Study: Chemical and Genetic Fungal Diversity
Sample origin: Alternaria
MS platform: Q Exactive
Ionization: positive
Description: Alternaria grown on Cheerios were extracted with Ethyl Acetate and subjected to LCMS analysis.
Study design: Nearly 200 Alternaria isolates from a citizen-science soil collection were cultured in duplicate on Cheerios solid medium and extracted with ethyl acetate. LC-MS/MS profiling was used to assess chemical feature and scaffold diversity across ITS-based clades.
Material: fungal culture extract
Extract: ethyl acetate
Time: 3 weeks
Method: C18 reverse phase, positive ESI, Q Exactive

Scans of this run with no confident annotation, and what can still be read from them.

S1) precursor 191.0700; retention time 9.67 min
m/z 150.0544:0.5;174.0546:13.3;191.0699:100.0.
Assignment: Ion formula C11H11O3+; adduct and structure open. A better scan would help confirm this.

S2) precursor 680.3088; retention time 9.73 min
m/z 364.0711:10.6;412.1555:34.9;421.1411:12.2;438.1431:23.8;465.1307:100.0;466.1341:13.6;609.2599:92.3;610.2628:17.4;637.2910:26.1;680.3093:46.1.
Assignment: No confident match or formula.

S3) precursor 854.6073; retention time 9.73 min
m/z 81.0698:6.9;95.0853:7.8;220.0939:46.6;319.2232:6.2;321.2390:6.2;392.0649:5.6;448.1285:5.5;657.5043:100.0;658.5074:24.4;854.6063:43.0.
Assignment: By mass alone: 95.0853 C7H11+, 81.0698 C6H9+.

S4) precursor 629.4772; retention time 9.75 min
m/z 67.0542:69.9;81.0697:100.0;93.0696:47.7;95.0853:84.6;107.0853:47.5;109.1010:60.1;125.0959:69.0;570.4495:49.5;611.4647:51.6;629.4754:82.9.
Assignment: Ion formula C39H65O6+; adduct and structure open. A better scan would help confirm this. Estimated probability 0.93.
Fragment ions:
67.0542 C5H7+
81.0697 C6H9+
93.0696 C7H9+
95.0853 C7H11+
107.0853 C8H11+
109.1010 C8H13+
125.0959 C8H13O+
611.4647 C39H63O5+
629.4754 C39H65O6+ precursor

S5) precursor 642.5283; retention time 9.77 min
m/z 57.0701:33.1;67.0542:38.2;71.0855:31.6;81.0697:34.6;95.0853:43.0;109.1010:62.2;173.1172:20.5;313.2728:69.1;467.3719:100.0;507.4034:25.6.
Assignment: Best ion formula, uncertain: C37H72NO7+. Estimated probability 0.69.
Fragment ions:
57.0701 C4H9+
67.0542 C5H7+
71.0855 C5H11+
81.0697 C6H9+
95.0853 C7H11+
109.1010 C8H13+
173.1172 C9H17O3+
313.2728 C19H37O3+
467.3719 C28H51O5+

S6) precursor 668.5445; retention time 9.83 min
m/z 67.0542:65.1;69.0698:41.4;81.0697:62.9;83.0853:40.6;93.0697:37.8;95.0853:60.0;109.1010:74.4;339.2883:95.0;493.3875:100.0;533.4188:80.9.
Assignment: Best ion formula, uncertain: C39H74NO7+.
Fragment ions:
67.0542 C5H7+
69.0698 C5H9+
81.0697 C6H9+
83.0853 C6H11+
93.0697 C7H9+
95.0853 C7H11+
109.1010 C8H13+
339.2883 C21H39O3+
493.3875 C30H53O5+

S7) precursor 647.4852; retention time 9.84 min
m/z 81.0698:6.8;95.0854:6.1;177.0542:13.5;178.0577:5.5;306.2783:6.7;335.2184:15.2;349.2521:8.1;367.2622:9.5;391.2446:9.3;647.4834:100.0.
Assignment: By mass alone: 95.0854 C7H11+, 81.0698 C6H9+.

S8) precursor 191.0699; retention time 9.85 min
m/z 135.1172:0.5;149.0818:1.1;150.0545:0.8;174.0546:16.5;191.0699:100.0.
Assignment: Ion formula C11H11O3+; adduct and structure open. A better scan would help confirm this.

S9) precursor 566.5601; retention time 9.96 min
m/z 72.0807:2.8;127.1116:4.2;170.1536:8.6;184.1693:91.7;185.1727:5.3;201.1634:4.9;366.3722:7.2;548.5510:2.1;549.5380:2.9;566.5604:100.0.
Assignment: C35H72N3O2+; most likely C35H71N3O2 as [M+H]+. No structure assigned. Class: Fatty Acyls. Estimated probability 0.88.
Chance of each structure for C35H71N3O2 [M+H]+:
0.14 CCCCCCCCCCCCCCCCCCCC(=O)NCCCCNCCCNC(=O)CCCCCCC (in silico)
0.86 something else
Fragment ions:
127.1116 C8H15O+
170.1536 C10H20NO+
184.1693 C11H22NO+
201.1634 C15H21+
366.3722 C24H48NO+
566.5604 C35H72N3O2+ precursor

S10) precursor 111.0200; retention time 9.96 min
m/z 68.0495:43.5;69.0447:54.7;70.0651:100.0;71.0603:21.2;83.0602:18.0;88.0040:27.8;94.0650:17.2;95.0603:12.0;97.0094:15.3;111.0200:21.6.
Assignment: Not annotated.

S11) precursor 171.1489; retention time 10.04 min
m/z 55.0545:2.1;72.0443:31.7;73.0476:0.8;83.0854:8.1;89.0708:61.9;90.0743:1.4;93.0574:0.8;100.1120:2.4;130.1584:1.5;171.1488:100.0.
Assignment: C9H19N2O+; most likely C9H18N2O as [M+H]+. No structure assigned. Estimated probability 0.90.
Chance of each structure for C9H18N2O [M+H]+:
0.28 3-Cyclohexyl-1,1-dimethylurea, CN(C)C(=O)NC1CCCCC1
0.72 something else
Fragment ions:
72.0443 C3H6NO+
83.0854 C6H11+
89.0708 C3H9N2O+
171.1488 C9H19N2O+ precursor

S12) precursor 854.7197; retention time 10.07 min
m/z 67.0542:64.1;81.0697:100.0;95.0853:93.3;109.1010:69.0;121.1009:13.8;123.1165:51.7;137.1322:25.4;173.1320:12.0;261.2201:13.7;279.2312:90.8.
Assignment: Best ion formula, uncertain: C54H96NO6+. A better scan would help confirm this. Estimated probability 0.64.
Fragment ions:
67.0542 C5H7+
81.0697 C6H9+
95.0853 C7H11+
109.1010 C8H13+
123.1165 C9H15+
137.1322 C10H17+
173.1320 C13H17+
261.2201 C18H29O+
279.2312 C18H31O2+

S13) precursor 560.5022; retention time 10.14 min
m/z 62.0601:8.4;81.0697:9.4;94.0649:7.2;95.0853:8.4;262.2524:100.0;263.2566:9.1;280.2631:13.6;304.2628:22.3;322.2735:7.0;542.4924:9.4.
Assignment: C36H66NO3+; most likely C36H67NO4 as [M+H-H2O]+. No structure assigned. Estimated probability 0.75.
Fragment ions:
62.0601 C2H8NO+
81.0697 C6H9+
94.0649 C6H8N+
95.0853 C7H11+
262.2524 C18H32N+
280.2631 C18H34NO+
304.2628 C20H34NO+
322.2735 C20H36NO2+
542.4924 C36H64NO2+

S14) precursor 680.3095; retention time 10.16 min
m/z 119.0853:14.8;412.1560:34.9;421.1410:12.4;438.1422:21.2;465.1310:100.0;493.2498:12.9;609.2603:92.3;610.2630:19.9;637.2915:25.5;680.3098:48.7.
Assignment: By mass alone: 119.0853 C9H11+.

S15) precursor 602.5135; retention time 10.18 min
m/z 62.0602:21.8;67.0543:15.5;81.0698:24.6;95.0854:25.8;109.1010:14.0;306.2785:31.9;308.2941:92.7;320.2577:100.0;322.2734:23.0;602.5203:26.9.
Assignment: Best ion formula, uncertain: C38H68NO4+. A better scan would help confirm this. Estimated probability 0.77.
Fragment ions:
62.0602 C2H8NO+
67.0543 C5H7+
81.0698 C6H9+
95.0854 C7H11+
109.1010 C8H13+
306.2785 C20H36NO+
308.2941 C20H38NO+
320.2577 C20H34NO2+
322.2734 C20H36NO2+
602.5203 C38H68NO4+ precursor

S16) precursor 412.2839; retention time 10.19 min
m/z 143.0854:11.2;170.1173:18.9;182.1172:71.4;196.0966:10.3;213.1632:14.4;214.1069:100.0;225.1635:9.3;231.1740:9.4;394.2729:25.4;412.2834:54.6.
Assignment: Ion formula C26H38NO3+; adduct and structure open. Estimated probability 0.99.
Fragment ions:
143.0854 C11H11+
170.1173 C9H16NO2+
182.1172 C10H16NO2+
196.0966 C10H14NO3+
213.1632 C16H21+
225.1635 C17H21+
231.1740 C16H23O+
394.2729 C26H36NO2+
412.2834 C26H38NO3+ precursor

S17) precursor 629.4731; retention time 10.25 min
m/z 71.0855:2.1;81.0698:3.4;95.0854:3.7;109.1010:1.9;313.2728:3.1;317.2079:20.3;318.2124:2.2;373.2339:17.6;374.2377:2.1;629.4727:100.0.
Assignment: Best ion formula, uncertain: C37H66NaO6+.
Fragment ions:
71.0855 C5H11+
81.0698 C6H9+
95.0854 C7H11+
109.1010 C8H13+
313.2728 C19H37O3+
317.2079 C18H30NaO3+
373.2339 C21H34NaO4+
629.4727 C37H66NaO6+ precursor

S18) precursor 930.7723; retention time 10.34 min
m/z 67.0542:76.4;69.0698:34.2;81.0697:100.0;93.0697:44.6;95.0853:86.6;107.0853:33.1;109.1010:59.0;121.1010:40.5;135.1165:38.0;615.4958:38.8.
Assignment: C57H104NO8+; most likely C57H100O8 as [M+NH4]+. No structure assigned. Estimated probability 0.87.
Fragment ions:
67.0542 C5H7+
69.0698 C5H9+
81.0697 C6H9+
93.0697 C7H9+
95.0853 C7H11+
107.0853 C8H11+
109.1010 C8H13+
135.1165 C10H15+
615.4958 C39H67O5+

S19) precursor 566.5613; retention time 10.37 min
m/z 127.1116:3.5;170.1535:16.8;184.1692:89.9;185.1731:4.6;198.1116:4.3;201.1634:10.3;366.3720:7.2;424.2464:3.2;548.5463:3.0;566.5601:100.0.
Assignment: C35H72N3O2+; most likely C35H71N3O2 as [M+H]+. No structure assigned. Estimated probability 0.87.
Chance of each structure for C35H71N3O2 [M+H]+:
0.14 CCCCCCCCCCCCCCCCCCCC(=O)NCCCCNCCCNC(=O)CCCCCCC (in silico)
0.86 something else
Fragment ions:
170.1535 C10H20NO+
184.1692 C11H22NO+
201.1634 C15H21+
366.3720 C24H48NO+
566.5601 C35H72N3O2+ precursor

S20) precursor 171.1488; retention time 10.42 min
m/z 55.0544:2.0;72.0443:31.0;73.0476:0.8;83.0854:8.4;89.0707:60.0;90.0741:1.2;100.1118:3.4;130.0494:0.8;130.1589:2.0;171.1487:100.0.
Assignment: C9H19N2O+; most likely C9H18N2O as [M+H]+. No structure assigned. Estimated probability 0.90.
Chance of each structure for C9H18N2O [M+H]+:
0.28 3-Cyclohexyl-1,1-dimethylurea, CN(C)C(=O)NC1CCCCC1
0.72 something else
Fragment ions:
72.0443 C3H6NO+
83.0854 C6H11+
89.0707 C3H9N2O+
100.1118 C6H14N+
171.1487 C9H19N2O+ precursor

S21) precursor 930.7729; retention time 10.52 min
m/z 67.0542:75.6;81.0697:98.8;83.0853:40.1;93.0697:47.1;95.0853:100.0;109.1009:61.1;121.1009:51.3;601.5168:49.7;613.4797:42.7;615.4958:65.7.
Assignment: C57H104NO8+; most likely C57H100O8 as [M+NH4]+. No structure assigned. Estimated probability 0.88.
Fragment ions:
67.0542 C5H7+
81.0697 C6H9+
83.0853 C6H11+
93.0697 C7H9+
95.0853 C7H11+
109.1009 C8H13+
601.5168 C39H69O4+
613.4797 C39H65O5+
615.4958 C39H67O5+

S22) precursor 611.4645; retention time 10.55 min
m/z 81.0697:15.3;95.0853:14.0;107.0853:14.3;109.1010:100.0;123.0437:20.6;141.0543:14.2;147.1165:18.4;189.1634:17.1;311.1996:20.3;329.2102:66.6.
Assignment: Best ion formula, uncertain: C39H63O5+. This ion alone may not settle the call. Estimated probability 0.57.
Fragment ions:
81.0697 C6H9+
95.0853 C7H11+
107.0853 C8H11+
109.1010 C8H13+
123.0437 C7H7O2+
141.0543 C7H9O3+
147.1165 C11H15+
189.1634 C14H21+
311.1996 C21H27O2+
329.2102 C21H29O3+

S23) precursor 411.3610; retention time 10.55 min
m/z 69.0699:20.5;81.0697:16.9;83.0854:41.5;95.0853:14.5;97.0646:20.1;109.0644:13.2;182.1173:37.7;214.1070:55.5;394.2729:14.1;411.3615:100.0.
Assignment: Best ion formula, uncertain: C29H47O+. This ion alone may not settle the call. Estimated probability 0.88.
Fragment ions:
69.0699 C5H9+
81.0697 C6H9+
83.0854 C6H11+
95.0853 C7H11+
97.0646 C6H9O+
109.0644 C7H9O+
411.3615 C29H47O+ precursor

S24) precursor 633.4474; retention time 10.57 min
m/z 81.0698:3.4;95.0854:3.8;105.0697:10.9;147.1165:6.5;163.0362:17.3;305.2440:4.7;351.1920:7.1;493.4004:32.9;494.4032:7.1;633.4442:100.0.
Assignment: C39H62NaO5+; most likely C39H62O5 as [M+Na]+. No structure assigned. Estimated probability 0.85.
Fragment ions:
81.0698 C6H9+
95.0854 C7H11+
105.0697 C8H9+
147.1165 C11H15+
163.0362 C7H8NaO3+
305.2440 C18H34NaO2+
351.1920 C21H28NaO3+
493.4004 C32H54NaO2+
633.4442 C39H62NaO5+ precursor

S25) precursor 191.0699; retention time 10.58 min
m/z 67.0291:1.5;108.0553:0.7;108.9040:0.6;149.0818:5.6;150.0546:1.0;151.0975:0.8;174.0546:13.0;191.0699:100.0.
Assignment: Best ion formula, uncertain: C11H11O3+. This ion alone may not settle the call.

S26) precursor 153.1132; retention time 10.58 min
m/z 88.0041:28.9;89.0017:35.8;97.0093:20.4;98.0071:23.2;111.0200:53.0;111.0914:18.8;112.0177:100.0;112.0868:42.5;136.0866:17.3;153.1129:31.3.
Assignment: Ion formula C7H13N4+; adduct and structure open. Some main peaks are unassigned, so the spectrum may be mixed.

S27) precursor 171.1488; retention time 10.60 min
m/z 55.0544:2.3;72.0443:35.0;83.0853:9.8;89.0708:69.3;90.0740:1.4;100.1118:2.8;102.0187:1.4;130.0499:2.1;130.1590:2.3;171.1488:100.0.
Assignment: C9H19N2O+; most likely C9H18N2O as [M+H]+. No structure assigned. Estimated probability 0.90.
Chance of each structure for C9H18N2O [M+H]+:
0.28 3-Cyclohexyl-1,1-dimethylurea, CN(C)C(=O)NC1CCCCC1
0.72 something else
Fragment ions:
72.0443 C3H6NO+
83.0853 C6H11+
89.0708 C3H9N2O+
100.1118 C6H14N+
171.1488 C9H19N2O+ precursor

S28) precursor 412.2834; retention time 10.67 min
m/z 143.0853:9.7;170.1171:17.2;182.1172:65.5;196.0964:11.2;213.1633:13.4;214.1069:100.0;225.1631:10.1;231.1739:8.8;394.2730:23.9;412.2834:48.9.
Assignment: Ion formula C26H38NO3+; adduct and structure open. Estimated probability 0.99.
Fragment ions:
143.0853 C11H11+
170.1171 C9H16NO2+
182.1172 C10H16NO2+
196.0964 C10H14NO3+
213.1633 C16H21+
225.1631 C17H21+
231.1739 C16H23O+
394.2730 C26H36NO2+
412.2834 C26H38NO3+ precursor

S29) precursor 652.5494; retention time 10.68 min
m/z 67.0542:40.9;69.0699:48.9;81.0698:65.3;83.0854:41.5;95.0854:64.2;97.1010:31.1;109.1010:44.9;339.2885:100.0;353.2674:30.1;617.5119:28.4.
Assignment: Best ion formula, uncertain: C39H74NO6+.
Fragment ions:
67.0542 C5H7+
69.0699 C5H9+
81.0698 C6H9+
83.0854 C6H11+
95.0854 C7H11+
97.1010 C7H13+
109.1010 C8H13+
339.2885 C21H39O3+
353.2674 C21H37O4+
617.5119 C39H69O5+

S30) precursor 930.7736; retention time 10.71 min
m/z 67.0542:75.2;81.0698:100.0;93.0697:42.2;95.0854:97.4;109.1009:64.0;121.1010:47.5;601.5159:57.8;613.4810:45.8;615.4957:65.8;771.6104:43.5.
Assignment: C57H104NO8+; most likely C57H100O8 as [M+NH4]+. No structure assigned. Estimated probability 0.88.
Fragment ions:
67.0542 C5H7+
81.0698 C6H9+
93.0697 C7H9+
95.0854 C7H11+
109.1009 C8H13+
601.5159 C39H69O4+
613.4810 C39H65O5+
615.4957 C39H67O5+
771.6104 C48H83O7+

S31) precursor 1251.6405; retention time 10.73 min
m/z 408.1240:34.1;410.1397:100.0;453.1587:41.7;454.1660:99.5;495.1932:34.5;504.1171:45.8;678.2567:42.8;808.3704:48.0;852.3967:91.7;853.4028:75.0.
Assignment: Not annotated.

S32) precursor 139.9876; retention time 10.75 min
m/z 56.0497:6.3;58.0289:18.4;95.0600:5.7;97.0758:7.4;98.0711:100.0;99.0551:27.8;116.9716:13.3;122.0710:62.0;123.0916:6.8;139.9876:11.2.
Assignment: No annotation.

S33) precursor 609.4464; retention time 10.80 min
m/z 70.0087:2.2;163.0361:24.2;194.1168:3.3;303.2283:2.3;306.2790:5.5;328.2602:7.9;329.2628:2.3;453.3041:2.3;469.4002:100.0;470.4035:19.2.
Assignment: Best ion formula, uncertain: C37H62NaO5+. This ion alone may not settle the call. Estimated probability 0.52.
Fragment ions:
163.0361 C7H8NaO3+
469.4002 C30H54NaO2+

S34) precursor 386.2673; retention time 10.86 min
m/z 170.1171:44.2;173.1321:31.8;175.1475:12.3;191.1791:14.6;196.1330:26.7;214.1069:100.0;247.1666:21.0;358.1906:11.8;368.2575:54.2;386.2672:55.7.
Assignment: C24H36NO3+; most likely C24H35NO3 as [M+H]+. No structure assigned. Estimated probability 0.90.
Fragment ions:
170.1171 C9H16NO2+
173.1321 C13H17+
175.1475 C13H19+
191.1791 C14H23+
196.1330 C11H18NO2+
368.2575 C24H34NO2+
386.2672 C24H36NO3+ precursor
